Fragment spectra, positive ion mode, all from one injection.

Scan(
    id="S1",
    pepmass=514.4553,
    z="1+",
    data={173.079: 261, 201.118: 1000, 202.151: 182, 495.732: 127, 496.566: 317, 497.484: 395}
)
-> Ion formula C32H61NNaO2+; adduct and structure open. Another ion of the same compound would help confirm this. RT = 60.0 min

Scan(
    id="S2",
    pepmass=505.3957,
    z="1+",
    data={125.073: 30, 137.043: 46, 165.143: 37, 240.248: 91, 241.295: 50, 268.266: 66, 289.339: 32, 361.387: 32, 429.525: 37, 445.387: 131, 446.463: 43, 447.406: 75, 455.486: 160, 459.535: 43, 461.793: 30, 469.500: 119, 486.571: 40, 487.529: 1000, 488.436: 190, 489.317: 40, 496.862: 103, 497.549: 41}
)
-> Best ion formula, uncertain: C30H53N2O4+. A better scan would help confirm this. RT = 60.2 min

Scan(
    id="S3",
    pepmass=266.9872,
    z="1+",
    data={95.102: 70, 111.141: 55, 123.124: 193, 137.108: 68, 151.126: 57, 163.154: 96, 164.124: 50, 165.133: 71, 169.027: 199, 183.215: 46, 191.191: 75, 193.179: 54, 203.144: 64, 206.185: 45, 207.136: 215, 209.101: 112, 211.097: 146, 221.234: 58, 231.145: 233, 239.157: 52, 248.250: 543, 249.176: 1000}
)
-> Likely inorganic or metal-containing ion. A better scan would help confirm this. Estimated probability 0.78. RT = 60.2 min

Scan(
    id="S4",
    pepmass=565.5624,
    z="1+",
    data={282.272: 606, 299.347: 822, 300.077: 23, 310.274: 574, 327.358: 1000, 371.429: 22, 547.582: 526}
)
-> Ion formula C36H73N2O2+; adduct and structure open. A better scan would help confirm this. Much of the strong signal is not assigned to this ion. RT = 60.2 min

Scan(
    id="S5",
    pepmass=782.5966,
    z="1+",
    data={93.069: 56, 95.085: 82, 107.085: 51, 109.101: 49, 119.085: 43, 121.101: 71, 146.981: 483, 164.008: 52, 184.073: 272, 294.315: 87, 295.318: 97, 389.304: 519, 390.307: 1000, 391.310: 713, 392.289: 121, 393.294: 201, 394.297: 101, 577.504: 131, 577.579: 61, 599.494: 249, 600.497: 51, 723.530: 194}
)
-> Best ion formula, uncertain: C45H85NO7P+. A better scan would help confirm this. RT = 60.2 min

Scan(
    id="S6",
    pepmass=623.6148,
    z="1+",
    data={106.948: 64, 164.120: 67, 264.111: 63, 281.294: (546, "C18H37N2+"), 282.278: (972, "C18H36NO+"), 299.304: (991, "C18H39N2O+"), 303.187: 70, 309.325: (554, "C20H41N2+"), 310.309: (959, "C20H40NO+"), 327.336: (1000, "C20H43N2O+"), 445.831: 61, 499.288: 75, 552.309: 107, 563.368: 71, 565.565: (505, "C36H73N2O2+ (C2H6N2 lost)"), 586.648: 74, 587.899: 76, 605.664: 84}
)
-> Best ion formula, uncertain: C38H79N4O2+. A better scan would help confirm this. Estimated probability 0.70. RT = 60.3 min.
Chance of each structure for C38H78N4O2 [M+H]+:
  CCCCCCCCCCCCCCCC(=O)NCCNCCNCCNC(=O)CCCCCCCCCCCCCCC (27%)
  something else (73%)

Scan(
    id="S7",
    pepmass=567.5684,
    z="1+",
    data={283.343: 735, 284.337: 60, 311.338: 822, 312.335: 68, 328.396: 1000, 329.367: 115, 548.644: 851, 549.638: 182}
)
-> Best ion formula, uncertain: C36H73N2O2+. The selected precursor is its M+2 isotope peak. RT = 60.4 min

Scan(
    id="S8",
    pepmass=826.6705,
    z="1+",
    data={184.024: (78, "C7H6NO5+"), 442.369: 59, 505.350: 48, 627.661: 170, 646.778: 21, 685.683: (174, "C47H89O2+ (CH3NO7 lost)"), 703.689: 93, 725.683: 30, 766.551: 23, 767.676: (129, "C47H91O7+ (CHNO2 lost)"), 783.622: (1000, "C45H85NO9+•"), 784.715: 38, 808.720: 73}
)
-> A weak lead: HexCer 42:1;O4, C48H93NO10, [M+H-H2O]+. A better scan would help confirm this. Estimated probability 0.66. RT = 60.5 min

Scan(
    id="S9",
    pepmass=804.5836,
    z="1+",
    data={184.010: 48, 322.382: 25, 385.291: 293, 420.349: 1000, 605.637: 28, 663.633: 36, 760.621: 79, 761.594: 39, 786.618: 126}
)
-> Ion formula C47H83NO7P+; adduct and structure open. Class: Glycerophospholipids. A better scan would help confirm this. Estimated probability 0.98. RT = 60.6 min

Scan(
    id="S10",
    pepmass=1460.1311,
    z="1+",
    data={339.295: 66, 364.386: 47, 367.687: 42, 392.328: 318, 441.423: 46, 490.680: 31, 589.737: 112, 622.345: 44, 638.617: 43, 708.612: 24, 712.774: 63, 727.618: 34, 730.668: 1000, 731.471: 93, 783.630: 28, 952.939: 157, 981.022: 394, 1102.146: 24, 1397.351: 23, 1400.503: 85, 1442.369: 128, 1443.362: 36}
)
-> Best ion formula, uncertain: C82H161N2O14P2+. Another ion of the same compound would help confirm this. Much of the strong signal is not assigned to this ion. RT = 60.6 min

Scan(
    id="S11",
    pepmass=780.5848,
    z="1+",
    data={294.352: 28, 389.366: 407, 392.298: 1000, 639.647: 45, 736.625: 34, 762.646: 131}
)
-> Best ion formula, uncertain: C45H83NO7P+. RT = 60.7 min

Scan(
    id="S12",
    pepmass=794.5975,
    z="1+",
    data={93.069: (42, "C7H9+"), 95.085: (101, "C7H11+"), 97.064: (52, "C6H9O+"), 97.101: (52, "C7H13+"), 107.085: (42, "C8H11+"), 109.101: (64, "C8H13+"), 111.116: 24, 121.101: (77, "C9H13+"), 123.116: 25, 124.999: 29, 135.116: (65, "C10H15+"), 146.981: (1000, "C2H5NaO4P+"), 149.132: 26, 184.073: 475, 231.952: 21, 279.267: (51, "C19H35O+"), 307.299: (279, "C21H39O+"), 308.303: 25, 589.554: 34, 611.535: 37, 735.528: (74, "C41H77NaO7P+ (C3H9N lost)")}
)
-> A weak lead: PC O-36:2, C44H86NO7P, [M+Na]+. Estimated probability 0.65. RT = 60.7 min

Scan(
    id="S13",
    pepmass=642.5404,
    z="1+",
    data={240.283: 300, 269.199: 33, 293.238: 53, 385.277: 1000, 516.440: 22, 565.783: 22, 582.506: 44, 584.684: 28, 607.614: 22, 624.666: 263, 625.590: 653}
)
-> Best ion formula, uncertain: C41H72NO4+. RT = 60.8 min

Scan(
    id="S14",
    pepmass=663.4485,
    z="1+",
    data={439.202: (134, "C26H32O4P+"), 495.264: (1000, "C30H40O4P+ (C12H24 lost)"), 551.326: (765, "C34H48O4P+ (C8H16 lost)"), 607.388: (246, "C38H56O4P+ (C4H8 lost)"), 663.452: (43, "C42H64O4P+ precursor")}
)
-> [M+H]+ of C42H63O4P; probably Tris(2,4-di-tert-butylphenyl)phosphate, CC(C)(C)c1ccc(OP(=O)(Oc2ccc(C(C)(C)C)cc2C(C)(C)C)Oc2ccc(C(C)(C)C)cc2C(C)(C)C)c(C(C)(C)C)c1 or a near isomer. Class: Organic phosphoric acids and derivatives. Estimated probability 0.75. RT = 60.8 min.
Chance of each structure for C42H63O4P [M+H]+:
  Tris(2,4-di-tert-butylphenyl)phosphate, CC(C)(C)c1ccc(OP(=O)(Oc2ccc(C(C)(C)C)cc2C(C)(C)C)Oc2ccc(C(C)(C)C)cc2C(C)(C)C)c(C(C)(C)C)c1 (40%)
  tris(3,5-ditert-butylphenyl) phosphate, CC(C)(C)c1cc(OP(=O)(Oc2cc(C(C)(C)C)cc(C(C)(C)C)c2)Oc2cc(C(C)(C)C)cc(C(C)(C)C)c2)cc(C(C)(C)C)c1 (4%)
  something else (56%)

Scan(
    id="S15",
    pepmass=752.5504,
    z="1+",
    data={95.085: (86, "C7H11+"), 97.064: (60, "C6H9O+"), 97.101: (54, "C7H13+"), 109.101: (64, "C8H13+"), 120.966: 483, 121.101: (88, "C9H13+"), 135.116: (91, "C10H15+"), 145.997: (108, "C2H6NNaO3P+"), 149.132: (45, "C11H17+"), 164.008: (819, "C2H8NNaO4P+"), 265.252: (61, "C18H33O+"), 289.288: (43, "C21H37+"), 307.298: (392, "C21H39O+"), 361.272: (67, "C23H37O3+"), 414.273: (69, "C20H42NNaO4P+"), 441.236: (320, "C21H39NaO6P+"), 445.267: (79, "C21H43NaO6P+"), 589.553: 320, 611.535: (287, "C39H72NaO3+ (C2H8NO4P lost)"), 629.546: (58, "C39H74NaO4+ (C2H6NO3P lost)"), 709.511: (1000, "C39H75NaO7P+ (C2H5N lost)"), 752.553: (119, "C41H80NNaO7P+ precursor")}
)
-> Probably PE O-36:2, C41H80NO7P, as [M+Na]+. Another ion of the same compound would help confirm this. Estimated probability 0.75. RT = 60.9 min

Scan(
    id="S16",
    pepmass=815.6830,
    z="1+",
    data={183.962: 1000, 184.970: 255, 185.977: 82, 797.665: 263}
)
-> Best ion formula, uncertain: C47H94N2O6P+. The selected precursor is its M+2 isotope peak. RT = 60.9 min

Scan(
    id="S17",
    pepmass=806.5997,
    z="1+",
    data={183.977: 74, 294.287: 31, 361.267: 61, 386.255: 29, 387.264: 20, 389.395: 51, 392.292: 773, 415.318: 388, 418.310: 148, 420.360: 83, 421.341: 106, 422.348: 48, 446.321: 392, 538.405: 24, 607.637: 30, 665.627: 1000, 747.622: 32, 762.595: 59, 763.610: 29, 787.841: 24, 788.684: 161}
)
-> Best ion formula, uncertain: C47H85NO7P+. RT = 61.0 min

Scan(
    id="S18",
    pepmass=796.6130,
    data={97.101: 26, 124.999: 35, 146.981: (1000, "C2H5NaO4P+"), 184.073: 879, 185.076: 40, 265.252: 25, 591.569: (553, "C39H75O3+"), 592.572: 151, 613.551: (292, "C39H74NaO3+ (C5H14NO4P lost)"), 614.554: 82, 737.543: (889, "C41H79NaO7P+ (C3H9N lost)"), 738.546: 266, 796.615: (67, "C44H88NNaO7P+ precursor")}
)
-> Best ion formula, uncertain: C44H88NNaO7P+. Class: Glycerophospholipids. Estimated probability 0.80. RT = 61.0 min

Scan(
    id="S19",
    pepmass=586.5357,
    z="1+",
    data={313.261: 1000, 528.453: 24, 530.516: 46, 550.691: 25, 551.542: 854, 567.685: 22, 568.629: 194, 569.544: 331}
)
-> Ion formula C35H72NO5+; adduct and structure open. A better scan would help confirm this. RT = 61.1 min

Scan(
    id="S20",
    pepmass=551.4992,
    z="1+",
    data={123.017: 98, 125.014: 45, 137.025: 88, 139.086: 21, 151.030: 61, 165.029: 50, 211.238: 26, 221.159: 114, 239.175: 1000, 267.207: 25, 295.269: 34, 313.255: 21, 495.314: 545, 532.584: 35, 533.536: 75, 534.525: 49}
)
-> Ion formula C35H67O4+; adduct and structure open. A better scan would help confirm this. RT = 61.1 min

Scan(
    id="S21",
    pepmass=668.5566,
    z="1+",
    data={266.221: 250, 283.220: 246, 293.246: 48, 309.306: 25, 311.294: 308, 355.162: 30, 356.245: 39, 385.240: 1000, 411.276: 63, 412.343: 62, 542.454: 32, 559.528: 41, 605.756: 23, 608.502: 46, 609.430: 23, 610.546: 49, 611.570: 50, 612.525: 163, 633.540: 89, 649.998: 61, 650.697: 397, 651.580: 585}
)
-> Best ion formula, uncertain: C43H74NO4+. A better scan would help confirm this. RT = 61.1 min

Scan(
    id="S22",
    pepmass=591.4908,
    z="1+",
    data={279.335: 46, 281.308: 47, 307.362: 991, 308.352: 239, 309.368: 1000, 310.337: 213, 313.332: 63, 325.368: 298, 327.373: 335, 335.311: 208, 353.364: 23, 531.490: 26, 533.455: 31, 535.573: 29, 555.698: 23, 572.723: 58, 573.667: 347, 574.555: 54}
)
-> Ion formula C35H68NaO5+; adduct and structure open. A better scan would help confirm this. RT = 61.2 min

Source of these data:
Sample origin: Homo sapiens
Mass spectrometer: LTQ Orbitrap Velos
Study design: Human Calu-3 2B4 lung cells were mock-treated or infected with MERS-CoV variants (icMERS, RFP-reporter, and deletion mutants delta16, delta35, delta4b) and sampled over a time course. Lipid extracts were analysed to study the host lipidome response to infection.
Material: Calu-3 2B4 cells
Time: 24 hours
Treatment: MERS-CoV delta4b mutant infection
Method: lipidomics, positive mode
Project: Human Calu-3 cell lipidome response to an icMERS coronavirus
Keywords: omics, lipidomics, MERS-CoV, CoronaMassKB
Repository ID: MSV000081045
